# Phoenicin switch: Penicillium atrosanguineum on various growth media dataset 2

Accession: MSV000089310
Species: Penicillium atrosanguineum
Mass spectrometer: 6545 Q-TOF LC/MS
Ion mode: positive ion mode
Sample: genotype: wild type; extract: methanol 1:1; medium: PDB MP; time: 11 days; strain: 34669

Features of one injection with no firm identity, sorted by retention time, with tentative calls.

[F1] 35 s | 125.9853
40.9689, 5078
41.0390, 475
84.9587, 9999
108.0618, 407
Likely inorganic or metal-containing ion. A better scan would help confirm this.

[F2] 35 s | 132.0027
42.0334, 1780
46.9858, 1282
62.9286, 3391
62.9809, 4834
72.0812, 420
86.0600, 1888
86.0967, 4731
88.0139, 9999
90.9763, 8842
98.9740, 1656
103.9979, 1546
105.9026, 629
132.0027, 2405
Likely inorganic or metal-containing ion. A better scan would help confirm this.

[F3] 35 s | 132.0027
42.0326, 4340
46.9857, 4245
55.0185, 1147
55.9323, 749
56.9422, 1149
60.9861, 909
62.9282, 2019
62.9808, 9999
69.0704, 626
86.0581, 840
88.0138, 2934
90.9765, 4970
Likely inorganic or metal-containing ion.

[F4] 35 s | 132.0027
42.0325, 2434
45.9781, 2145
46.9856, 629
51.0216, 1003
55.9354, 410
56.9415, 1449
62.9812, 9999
Likely inorganic or metal-containing ion.

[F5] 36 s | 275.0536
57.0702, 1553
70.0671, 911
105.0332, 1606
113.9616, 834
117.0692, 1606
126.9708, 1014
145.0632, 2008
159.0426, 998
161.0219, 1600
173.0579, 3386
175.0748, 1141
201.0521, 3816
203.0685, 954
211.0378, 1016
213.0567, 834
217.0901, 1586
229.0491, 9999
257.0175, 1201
Likely formula C14H10O6 ([M+H]+, ion C14H11O6+).
Ranked candidates for C14H10O6 [M+H]+: Myxotrichin D, Cc1cc(=O)c2c(o1)-c1c(cc(O)cc1C(=O)O)OC2: 6%; CC1Cc2cc3c(c(O)c2C(=O)O1)C(O)=CC(=O)C3=O: 4%; other: 90%
Peaks: m/z 105.0332 C7H5O+; m/z 145.0632 C10H9O+; m/z 159.0426 C10H7O2+; m/z 161.0219 C9H5O3+; m/z 173.0579 C11H9O2+; m/z 175.0748 C11H11O2+; m/z 201.0521 C12H9O3+; m/z 203.0685 C12H11O3+; m/z 211.0378 C13H7O3+; m/z 229.0491 C13H9O4+

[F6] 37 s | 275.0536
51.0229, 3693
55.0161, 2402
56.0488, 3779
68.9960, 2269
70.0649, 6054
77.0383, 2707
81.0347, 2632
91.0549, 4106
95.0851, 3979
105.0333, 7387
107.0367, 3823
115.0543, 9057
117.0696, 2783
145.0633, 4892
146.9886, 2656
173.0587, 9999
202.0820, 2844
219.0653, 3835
Small ions: 70.0649 C4H8N+, 56.0488 C3H6N+, 55.0161 C3H3O+. Commonly read as 70.0649 (proline immonium), though other structures fit. No formula scored well. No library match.

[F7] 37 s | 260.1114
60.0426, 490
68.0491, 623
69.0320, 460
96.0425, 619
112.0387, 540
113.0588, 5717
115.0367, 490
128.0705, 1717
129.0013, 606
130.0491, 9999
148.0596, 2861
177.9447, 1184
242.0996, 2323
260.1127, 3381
Likely formula C11H17NO6 ([M+H]+, ion C11H18NO6+).
Peaks: m/z 60.0426 C2H6NO+; m/z 68.0491 C4H6N+; m/z 69.0320 C4H5O+; m/z 96.0425 C5H6NO+; m/z 112.0387 C5H6NO2+; m/z 113.0588 C6H9O2+; m/z 128.0705 C6H10NO2+; m/z 130.0491 C5H8NO3+; m/z 148.0596 C5H10NO4+; m/z 242.0996 C11H16NO5+; m/z 260.1127 C11H18NO6+ (precursor)

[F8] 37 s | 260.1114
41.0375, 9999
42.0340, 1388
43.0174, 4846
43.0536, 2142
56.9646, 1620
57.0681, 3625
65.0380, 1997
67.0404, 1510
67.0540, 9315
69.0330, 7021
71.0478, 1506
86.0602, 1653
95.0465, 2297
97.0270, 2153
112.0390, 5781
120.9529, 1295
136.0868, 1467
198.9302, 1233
Best ion formula, uncertain: C11H18NO6+.
Peaks: m/z 41.0375 C3H5+; m/z 42.0340 C2H4N+; m/z 43.0174 C2H3O+; m/z 43.0536 C3H7+; m/z 57.0681 C4H9+; m/z 65.0380 C5H5+; m/z 67.0540 C5H7+; m/z 69.0330 C4H5O+; m/z 71.0478 C4H7O+; m/z 86.0602 C4H8NO+; m/z 97.0270 C5H5O2+; m/z 112.0390 C5H6NO2+
